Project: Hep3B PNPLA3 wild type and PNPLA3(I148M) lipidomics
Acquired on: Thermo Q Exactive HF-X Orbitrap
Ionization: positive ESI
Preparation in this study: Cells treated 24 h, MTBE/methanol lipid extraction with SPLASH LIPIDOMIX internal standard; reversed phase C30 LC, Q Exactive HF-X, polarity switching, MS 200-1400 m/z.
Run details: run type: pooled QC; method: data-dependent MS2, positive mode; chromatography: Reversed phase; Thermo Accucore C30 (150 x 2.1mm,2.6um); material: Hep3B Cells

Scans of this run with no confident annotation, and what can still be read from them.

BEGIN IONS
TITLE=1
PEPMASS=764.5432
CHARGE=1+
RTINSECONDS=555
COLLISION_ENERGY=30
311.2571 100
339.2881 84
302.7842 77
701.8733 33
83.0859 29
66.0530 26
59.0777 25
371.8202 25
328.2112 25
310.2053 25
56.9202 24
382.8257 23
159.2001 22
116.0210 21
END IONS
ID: Best ion formula, uncertain: C40H79NO10P+. Much of the strong signal is not assigned to this ion.

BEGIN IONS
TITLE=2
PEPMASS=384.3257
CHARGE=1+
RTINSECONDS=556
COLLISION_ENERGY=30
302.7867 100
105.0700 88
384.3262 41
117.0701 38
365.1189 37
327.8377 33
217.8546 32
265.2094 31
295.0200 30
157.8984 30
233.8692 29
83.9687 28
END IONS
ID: Best ion formula, uncertain: C26H42NO+. Much of the strong signal is not assigned to this ion.

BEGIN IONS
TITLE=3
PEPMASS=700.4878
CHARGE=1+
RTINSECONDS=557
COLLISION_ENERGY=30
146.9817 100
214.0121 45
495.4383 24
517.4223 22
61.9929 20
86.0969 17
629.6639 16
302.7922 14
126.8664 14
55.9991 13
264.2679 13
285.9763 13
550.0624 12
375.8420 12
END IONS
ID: Probably PC 28:0, C36H72NO8P, as [M+Na]+.
Peak formulas, by exact mass: 86.0969 = C5H12N+; 146.9817 = C2H5NaO4P+; 495.4383 = C29H60NaO4+

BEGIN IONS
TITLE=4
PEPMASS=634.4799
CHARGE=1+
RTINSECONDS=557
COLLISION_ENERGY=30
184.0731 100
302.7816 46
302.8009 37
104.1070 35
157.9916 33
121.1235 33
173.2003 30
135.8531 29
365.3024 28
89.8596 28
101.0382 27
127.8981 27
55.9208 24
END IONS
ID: Ion C34H69NO7P+, likely [M+H]+ of C34H68NO7P; structure open. Much of the strong signal is not assigned to this ion.

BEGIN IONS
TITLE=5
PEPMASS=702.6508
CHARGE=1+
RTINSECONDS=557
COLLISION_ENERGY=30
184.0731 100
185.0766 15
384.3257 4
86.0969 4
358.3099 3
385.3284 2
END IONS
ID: Candidate ion formulas, none certain: C42H89NO4P+ 0.21. The spectrum may be mixed.

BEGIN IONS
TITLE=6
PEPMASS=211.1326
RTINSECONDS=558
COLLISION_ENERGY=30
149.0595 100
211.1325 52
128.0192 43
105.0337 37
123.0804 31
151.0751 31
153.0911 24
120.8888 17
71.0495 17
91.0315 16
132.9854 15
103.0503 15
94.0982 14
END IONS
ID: Best ion formula, uncertain: C12H19O3+.
Peak formulas, by exact mass: 71.0495 = C4H7O+; 105.0337 = C7H5O+; 123.0804 = C8H11O+ (C4H8O2 lost); 149.0595 = C9H9O2+ (C3H10O lost); 151.0751 = C9H11O2+ (C3H8O lost); 153.0911 = C9H13O2+ (C3H6O lost); 211.1325 = C12H19O3+ precursor

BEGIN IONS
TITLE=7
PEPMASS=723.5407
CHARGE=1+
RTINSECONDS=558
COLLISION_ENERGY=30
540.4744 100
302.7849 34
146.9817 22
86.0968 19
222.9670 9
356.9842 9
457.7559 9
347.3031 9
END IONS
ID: Best ion formula, uncertain: C39H77N2NaO6P+. The spectrum may be mixed.

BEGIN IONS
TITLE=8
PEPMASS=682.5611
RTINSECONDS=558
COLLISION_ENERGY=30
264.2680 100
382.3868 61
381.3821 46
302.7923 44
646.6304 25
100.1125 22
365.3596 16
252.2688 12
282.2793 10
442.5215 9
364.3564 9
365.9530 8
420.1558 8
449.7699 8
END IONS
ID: Best ion formula, uncertain: C40H76NO7+. The spectrum may be mixed.

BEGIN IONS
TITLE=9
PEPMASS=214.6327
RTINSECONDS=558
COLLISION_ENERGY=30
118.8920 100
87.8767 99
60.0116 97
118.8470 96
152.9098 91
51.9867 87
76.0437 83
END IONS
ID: Reads as inorganic or metal-containing ion.

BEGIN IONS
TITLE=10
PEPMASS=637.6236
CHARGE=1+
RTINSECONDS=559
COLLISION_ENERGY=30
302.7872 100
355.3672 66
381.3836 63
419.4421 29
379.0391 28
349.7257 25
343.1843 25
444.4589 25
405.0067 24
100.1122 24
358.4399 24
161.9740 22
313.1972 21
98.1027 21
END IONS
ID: Best ion formula, uncertain: C40H81N2O3+. This spectrum alone may not be enough to confirm it. Much of the strong signal is not assigned to this ion.

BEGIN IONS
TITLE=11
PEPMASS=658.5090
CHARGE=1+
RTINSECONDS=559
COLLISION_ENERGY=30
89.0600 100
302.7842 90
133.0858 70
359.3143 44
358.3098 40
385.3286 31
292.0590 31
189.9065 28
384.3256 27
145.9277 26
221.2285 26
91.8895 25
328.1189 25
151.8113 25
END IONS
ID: No confident match or formula.

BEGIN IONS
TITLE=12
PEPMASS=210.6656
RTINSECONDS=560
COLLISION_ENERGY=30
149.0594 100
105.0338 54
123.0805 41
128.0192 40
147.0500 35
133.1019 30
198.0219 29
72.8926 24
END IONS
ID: Unknown. The spectrum may be mixed.

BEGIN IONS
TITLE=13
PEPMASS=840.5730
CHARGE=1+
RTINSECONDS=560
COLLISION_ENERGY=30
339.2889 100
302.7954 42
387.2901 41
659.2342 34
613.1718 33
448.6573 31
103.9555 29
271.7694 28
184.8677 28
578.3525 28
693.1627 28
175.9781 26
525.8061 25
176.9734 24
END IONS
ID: Best ion formula, uncertain: C46H83NO10P+. Much of the strong signal is not assigned to this ion.

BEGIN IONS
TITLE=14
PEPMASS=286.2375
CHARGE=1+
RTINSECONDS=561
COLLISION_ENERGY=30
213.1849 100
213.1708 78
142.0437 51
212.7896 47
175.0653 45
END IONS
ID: Best ion formula, uncertain: C16H32NO3+.

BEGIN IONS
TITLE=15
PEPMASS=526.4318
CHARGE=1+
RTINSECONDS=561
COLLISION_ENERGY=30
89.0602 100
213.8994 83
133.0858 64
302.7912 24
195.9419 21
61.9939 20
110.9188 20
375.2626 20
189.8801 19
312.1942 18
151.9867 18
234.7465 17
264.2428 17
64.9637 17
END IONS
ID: No confident match or formula.

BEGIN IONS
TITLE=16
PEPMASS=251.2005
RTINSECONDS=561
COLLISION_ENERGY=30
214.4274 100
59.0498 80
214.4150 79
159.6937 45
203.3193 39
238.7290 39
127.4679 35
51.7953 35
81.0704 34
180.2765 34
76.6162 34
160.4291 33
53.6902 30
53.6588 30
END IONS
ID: Best ion formula, uncertain: C16H27O2+. Much of the strong signal is not assigned to this ion.

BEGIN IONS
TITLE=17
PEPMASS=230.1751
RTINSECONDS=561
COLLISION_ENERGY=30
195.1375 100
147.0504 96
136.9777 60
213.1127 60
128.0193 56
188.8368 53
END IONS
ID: Best ion formula, uncertain: C12H24NO3+. Much of the strong signal is not assigned to this ion.

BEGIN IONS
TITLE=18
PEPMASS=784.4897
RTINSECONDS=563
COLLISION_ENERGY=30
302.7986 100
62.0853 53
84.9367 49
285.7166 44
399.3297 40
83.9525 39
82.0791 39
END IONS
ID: Best ion formula, uncertain: C43H72NNaO8P+. This ion alone may not settle the call. Much of the strong signal is not assigned to this ion.

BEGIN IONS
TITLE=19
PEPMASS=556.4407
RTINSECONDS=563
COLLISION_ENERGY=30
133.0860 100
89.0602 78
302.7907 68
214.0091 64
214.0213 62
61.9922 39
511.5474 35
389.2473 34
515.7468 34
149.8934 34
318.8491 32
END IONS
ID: Ion C28H62NO9+, likely [M+NH4]+ of C28H58O9; structure open.

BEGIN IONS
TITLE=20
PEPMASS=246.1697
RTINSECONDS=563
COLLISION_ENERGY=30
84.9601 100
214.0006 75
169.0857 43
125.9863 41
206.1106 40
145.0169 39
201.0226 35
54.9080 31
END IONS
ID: Best ion formula, uncertain: C12H24NO4+. The spectrum may be mixed.

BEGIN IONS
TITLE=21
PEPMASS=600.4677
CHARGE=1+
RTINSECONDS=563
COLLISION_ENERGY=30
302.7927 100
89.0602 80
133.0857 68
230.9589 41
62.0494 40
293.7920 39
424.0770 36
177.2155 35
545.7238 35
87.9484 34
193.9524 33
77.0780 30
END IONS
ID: Composition C30H66NO10+; not identified further. Much of the strong signal is not assigned to this ion.

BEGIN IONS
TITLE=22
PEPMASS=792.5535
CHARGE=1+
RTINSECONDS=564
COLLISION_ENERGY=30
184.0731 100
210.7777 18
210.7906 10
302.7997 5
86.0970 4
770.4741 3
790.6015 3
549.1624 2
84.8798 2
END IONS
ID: Best ion formula, uncertain: C45H79NO8P+. Class: Glycerophospholipids.
Peak formulas, by exact mass: 86.0970 = C5H12N+; 184.0731 = C5H15NO4P+

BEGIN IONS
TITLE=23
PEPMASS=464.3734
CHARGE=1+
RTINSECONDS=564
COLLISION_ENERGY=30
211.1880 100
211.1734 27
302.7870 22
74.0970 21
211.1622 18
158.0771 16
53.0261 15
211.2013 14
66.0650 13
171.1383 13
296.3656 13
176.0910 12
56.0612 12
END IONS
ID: Not annotated.

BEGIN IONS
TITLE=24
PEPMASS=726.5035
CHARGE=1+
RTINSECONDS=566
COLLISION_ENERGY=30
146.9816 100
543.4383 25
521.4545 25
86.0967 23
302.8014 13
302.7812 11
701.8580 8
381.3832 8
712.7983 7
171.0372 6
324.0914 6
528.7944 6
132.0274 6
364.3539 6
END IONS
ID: Probably PC 30:1, C38H74NO8P, as [M+Na]+.
Peak formulas, by exact mass: 86.0967 = C5H12N+; 132.0274 = C2H7NNaO4+; 146.9816 = C2H5NaO4P+; 521.4545 = C31H62NaO4+; 543.4383 = C33H60NaO4+

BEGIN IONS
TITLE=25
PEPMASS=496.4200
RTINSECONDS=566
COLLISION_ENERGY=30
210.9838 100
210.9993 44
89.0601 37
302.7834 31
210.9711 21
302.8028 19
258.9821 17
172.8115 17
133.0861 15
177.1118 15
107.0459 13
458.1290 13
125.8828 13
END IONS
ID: Best ion formula, uncertain: C26H58NO7+. This spectrum alone may not be enough to confirm it. Much of the strong signal is not assigned to this ion.

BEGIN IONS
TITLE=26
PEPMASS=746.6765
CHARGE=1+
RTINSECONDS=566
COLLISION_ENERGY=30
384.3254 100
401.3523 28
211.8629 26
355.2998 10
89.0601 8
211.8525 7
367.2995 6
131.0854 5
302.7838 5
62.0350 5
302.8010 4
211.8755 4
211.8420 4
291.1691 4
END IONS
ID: Unknown.

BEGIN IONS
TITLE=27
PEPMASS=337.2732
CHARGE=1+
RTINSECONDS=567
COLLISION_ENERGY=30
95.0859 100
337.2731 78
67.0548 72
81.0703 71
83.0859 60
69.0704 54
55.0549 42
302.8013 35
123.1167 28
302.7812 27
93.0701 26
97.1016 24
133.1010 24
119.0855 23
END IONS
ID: Tentatively the lipid MG 18:2 (C21H38O4, [M+H-H2O]+).
Peak formulas, by exact mass: 55.0549 = C4H7+; 67.0548 = C5H7+; 69.0704 = C5H9+; 81.0703 = C6H9+; 83.0859 = C6H11+; 93.0701 = C7H9+; 95.0859 = C7H11+; 97.1016 = C7H13+; 119.0855 = C9H11+; 123.1167 = C9H15+; 133.1010 = C10H13+; 337.2731 = C21H37O3+ precursor

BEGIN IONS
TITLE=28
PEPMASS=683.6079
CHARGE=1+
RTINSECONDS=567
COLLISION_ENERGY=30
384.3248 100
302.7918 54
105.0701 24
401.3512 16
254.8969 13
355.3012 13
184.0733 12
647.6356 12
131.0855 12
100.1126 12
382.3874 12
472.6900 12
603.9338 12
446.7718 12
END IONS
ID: No confident match or formula.

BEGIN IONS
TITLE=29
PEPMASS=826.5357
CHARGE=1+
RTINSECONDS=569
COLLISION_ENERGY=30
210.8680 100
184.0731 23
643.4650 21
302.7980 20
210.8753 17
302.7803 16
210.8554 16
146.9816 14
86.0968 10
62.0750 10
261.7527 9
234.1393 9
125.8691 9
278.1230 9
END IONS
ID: Composition C46H78NNaO8P+; not identified further. This ion alone may not settle the call. Much of the strong signal is not assigned to this ion.
